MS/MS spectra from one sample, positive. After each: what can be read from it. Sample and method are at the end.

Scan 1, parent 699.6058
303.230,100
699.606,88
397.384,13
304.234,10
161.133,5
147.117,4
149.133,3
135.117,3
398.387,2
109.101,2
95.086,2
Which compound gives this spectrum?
[M+Na]+ of C47H80O2; probably SE 29:1/18:2, CCCCCC=CCC=CCCCCCCCC(=O)OC1CCC2(C)C(=CCC3C2CCC2(C)C(C(C)CCC(CC)C(C)C)CCC32)C1 or a near isomer. Elutes at 29.1 min.
Peak formulas, by exact mass: 699.606 = C47H80NaO2+ precursor; 397.384 = C29H49+; 303.230 = C18H32NaO2+; 161.133 = C12H17+; 147.117 = C11H15+
Ranked candidates for C47H80O2 [M+Na]+: SE 29:1/18:2, CCCCCC=CCC=CCCCCCCCC(=O)OC1CCC2(C)C(=CCC3C2CCC2(C)C(C(C)CCC(CC)C(C)C)CCC32)C1, p=0.79; none of these, p=0.21

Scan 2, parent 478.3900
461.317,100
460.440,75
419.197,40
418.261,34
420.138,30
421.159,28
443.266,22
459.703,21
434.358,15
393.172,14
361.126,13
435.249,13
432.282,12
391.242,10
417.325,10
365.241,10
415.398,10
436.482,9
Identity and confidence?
Tentative composition C29H52NO4+. This scan alone may not settle the call. Elutes at 30.5 min.

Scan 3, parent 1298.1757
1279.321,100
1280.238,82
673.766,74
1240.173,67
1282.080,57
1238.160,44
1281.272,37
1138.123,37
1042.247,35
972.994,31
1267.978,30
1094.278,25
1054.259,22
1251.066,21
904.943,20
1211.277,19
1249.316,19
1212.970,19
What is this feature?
Tentative composition C90H153O4+. This ion alone may not settle the call. Elutes at 29.4 min.

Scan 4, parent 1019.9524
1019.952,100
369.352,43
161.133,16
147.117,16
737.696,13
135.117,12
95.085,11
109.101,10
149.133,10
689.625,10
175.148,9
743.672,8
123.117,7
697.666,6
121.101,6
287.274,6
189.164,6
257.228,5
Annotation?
C72H123O2+; most likely C72H122O2 as [M+H]+. No structure assigned. This scan alone may not settle the call. Elutes at 29.3 min.
Peak formulas, by exact mass: 1019.952 = C72H123O2+ precursor; 743.672 = C52H87O2+; 737.696 = C54H89+; 697.666 = C51H85+; 689.625 = C48H81O2+; 369.352 = C27H45+; 287.274 = C21H35+; 257.228 = C19H29+; 189.164 = C14H21+; 175.148 = C13H19+; 161.133 = C12H17+; 149.133 = C11H17+; 147.117 = C11H15+; 135.117 = C10H15+; 123.117 = C9H15+; 121.101 = C9H13+; 109.101 = C8H13+; 95.085 = C7H11+
Ranked candidates for C72H122O2 [M+H]+: CC(C)CCCC(C)C1CCC2C3CC=C4CC(CCCCCCCCC=CCCCCCCCC(=O)OC5CCC6(C)C(=CCC7C6CCC6(C)C(C(C)CCCC(C)C)CCC76)C5)CCC4(C)C3CCC12C, p=0.25; none of these, p=0.75

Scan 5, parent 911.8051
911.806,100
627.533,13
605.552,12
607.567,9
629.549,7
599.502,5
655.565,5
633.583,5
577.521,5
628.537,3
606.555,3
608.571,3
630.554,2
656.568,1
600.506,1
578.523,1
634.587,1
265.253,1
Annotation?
C57H108NaO6+; most likely C57H108O6 as [M+Na]+. No structure assigned. Class: Glycerolipids. Elutes at 29.5 min.
Peak formulas, by exact mass: 911.806 = C57H108NaO6+ precursor; 655.565 = C41H76NaO4+; 627.533 = C39H72NaO4+; 599.502 = C37H68NaO4+; 265.253 = C18H33O+

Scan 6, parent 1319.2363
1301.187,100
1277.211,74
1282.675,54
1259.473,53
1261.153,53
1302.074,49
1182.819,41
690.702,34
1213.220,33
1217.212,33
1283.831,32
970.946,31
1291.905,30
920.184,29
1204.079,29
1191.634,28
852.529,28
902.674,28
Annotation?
The ion is C90H160NO4+. This ion alone may not settle the call. Elutes at 29.4 min.

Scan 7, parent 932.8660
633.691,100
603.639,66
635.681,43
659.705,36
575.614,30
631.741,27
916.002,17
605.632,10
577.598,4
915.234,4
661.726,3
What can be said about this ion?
Tentative composition C59H114NO6+. Elutes at 29.5 min.
Peak formulas, by exact mass: 659.705 = C46H91O+; 633.691 = C44H89O+; 575.614 = C40H79O+

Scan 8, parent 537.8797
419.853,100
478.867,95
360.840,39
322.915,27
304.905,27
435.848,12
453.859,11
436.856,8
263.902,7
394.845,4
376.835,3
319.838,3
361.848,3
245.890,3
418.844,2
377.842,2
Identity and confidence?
Likely inorganic or metal-containing ion. Elutes at 29.9 min.

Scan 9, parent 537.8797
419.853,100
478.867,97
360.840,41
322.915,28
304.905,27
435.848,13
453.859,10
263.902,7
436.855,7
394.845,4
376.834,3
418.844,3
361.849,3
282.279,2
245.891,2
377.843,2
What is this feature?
Likely inorganic or metal-containing ion. Elutes at 30.6 min.

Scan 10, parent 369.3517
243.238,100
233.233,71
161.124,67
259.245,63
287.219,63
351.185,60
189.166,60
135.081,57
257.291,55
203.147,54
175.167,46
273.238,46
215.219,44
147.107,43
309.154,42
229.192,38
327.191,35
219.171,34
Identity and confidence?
Tentative composition C27H45+. This scan alone may not settle the call. Elutes at 30.0 min.

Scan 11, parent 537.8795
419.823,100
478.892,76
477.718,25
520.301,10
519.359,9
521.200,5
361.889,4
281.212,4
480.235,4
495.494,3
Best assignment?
Likely inorganic or metal-containing ion. Elutes at 29.1 min.

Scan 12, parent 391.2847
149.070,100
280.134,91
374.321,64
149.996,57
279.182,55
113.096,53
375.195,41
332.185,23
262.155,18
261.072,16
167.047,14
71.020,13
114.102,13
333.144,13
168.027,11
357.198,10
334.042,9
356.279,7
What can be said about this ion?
Tentative composition C24H39O4+. Some main peaks are unassigned, so the spectrum may be mixed. Elutes at 29.2 min.

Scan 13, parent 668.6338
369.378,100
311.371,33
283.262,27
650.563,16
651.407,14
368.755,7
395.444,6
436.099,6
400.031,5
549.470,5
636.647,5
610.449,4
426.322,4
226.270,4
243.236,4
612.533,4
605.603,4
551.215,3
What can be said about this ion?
Tentative composition C45H82NO2+. Some main peaks are unassigned, so the spectrum may be mixed. Elutes at 29.4 min.

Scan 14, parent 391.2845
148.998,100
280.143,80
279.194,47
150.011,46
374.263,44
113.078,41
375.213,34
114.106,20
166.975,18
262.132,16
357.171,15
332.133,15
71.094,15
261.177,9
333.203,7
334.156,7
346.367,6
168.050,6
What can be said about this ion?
Tentative composition C24H39O4+. This scan alone may not settle the call. Elutes at 29.9 min.

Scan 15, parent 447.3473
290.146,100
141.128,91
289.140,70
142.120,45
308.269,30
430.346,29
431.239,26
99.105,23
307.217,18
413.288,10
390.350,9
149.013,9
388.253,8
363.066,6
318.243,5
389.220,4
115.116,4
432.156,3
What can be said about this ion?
Tentative composition C28H47O4+. Some main peaks are unassigned, so the spectrum may be mixed. Elutes at 29.2 min.

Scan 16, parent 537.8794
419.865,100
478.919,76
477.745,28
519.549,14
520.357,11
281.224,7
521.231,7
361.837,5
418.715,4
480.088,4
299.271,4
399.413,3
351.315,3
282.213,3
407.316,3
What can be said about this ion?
Likely inorganic or metal-containing ion. Elutes at 29.6 min.

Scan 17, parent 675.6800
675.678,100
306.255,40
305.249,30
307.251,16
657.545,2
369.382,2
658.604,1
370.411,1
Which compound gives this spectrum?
Ranked ion formulas (unconfirmed): C44H87N2O2+ (74% of fragment height). Elutes at 29.3 min.

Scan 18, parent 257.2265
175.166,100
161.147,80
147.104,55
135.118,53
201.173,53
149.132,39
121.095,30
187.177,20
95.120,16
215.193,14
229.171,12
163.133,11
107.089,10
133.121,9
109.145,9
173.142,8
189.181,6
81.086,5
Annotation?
Fragments with one fitting formula: 149.132 C11H17+. Elutes at 29.4 min.

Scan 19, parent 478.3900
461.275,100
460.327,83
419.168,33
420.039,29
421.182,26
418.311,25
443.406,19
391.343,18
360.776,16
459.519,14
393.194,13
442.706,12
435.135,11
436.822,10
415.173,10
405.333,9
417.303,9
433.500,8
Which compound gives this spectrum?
Tentative composition C29H52NO4+. Elutes at 29.1 min.

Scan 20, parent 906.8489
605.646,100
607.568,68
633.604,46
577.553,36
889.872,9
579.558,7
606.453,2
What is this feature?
Tentative composition C57H112NO6+. Elutes at 29.5 min.
Peak formulas, by exact mass: 607.568 = C39H75O4+; 577.553 = C38H73O3+

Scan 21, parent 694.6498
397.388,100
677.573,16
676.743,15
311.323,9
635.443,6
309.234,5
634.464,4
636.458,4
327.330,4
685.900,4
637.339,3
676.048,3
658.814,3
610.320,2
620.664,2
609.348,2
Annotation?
Tentative composition C47H84NO2+. Elutes at 29.1 min.

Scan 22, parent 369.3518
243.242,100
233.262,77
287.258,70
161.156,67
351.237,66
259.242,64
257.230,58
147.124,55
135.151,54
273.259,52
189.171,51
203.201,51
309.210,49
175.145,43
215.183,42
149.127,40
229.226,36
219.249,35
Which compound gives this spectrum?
Tentative composition C27H45+. Elutes at 30.7 min.

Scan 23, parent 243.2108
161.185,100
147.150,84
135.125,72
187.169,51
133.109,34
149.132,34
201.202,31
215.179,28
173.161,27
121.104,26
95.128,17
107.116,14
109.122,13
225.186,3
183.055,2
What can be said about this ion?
The ion is C18H27+. This scan alone may not settle the call. Some main peaks are unassigned, so the spectrum may be mixed. Elutes at 29.3 min.

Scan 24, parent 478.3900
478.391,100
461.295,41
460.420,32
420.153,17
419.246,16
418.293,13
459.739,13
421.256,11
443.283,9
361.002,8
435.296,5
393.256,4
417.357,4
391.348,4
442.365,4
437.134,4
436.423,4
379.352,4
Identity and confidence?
Tentative composition C29H52NO4+. This scan alone may not settle the call. Elutes at 29.8 min.

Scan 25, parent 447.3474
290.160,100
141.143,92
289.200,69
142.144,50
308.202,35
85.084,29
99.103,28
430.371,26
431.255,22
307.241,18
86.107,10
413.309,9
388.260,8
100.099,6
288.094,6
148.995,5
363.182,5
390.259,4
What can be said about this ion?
Tentative composition C28H47O4+. This scan alone may not settle the call. Some main peaks are unassigned, so the spectrum may be mixed. Elutes at 30.5 min.

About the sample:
Species: Homo sapiens
Instrument: LTQ Velos ETD
Run details: method: LC-MS/MS lipidomics positive mode; clinical group: undiagnosed disease network participant (proband or relative); material: blood plasma
Dataset: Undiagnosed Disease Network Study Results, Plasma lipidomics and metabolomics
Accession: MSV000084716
